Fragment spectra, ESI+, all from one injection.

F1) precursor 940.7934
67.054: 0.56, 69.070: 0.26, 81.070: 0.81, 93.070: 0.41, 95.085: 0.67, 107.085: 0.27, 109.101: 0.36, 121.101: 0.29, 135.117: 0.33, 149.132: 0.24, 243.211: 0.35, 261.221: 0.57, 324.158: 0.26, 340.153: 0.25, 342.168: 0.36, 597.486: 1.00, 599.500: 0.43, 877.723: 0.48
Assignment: Fragments with one fitting formula: 149.132 C11H17+, 135.117 C10H15+, 121.101 C9H13+, 109.101 C8H13+, 107.085 C8H11+, 95.085 C7H11+, 93.070 C7H9+, 81.070 C6H9+, 69.070 C5H9+, 67.054 C5H7+. tR 722 s.

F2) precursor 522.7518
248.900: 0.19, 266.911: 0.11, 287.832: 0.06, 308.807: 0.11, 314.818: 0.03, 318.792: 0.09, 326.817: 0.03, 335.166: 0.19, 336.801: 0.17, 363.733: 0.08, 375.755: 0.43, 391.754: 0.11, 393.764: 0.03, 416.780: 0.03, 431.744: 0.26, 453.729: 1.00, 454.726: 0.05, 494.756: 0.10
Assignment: Likely inorganic or metal-containing ion. tR 746 s.

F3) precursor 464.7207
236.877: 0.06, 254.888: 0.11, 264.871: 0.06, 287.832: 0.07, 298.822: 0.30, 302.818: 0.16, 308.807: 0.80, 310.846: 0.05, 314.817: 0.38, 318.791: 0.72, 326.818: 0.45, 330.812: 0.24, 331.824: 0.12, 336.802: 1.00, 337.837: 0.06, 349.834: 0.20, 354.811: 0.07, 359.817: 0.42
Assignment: Likely inorganic or metal-containing ion. tR 741 s.

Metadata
Mass spectrometer: Q Exactive
Sample: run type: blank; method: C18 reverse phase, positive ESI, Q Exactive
Title: Chemical and Genetic Fungal Diversity
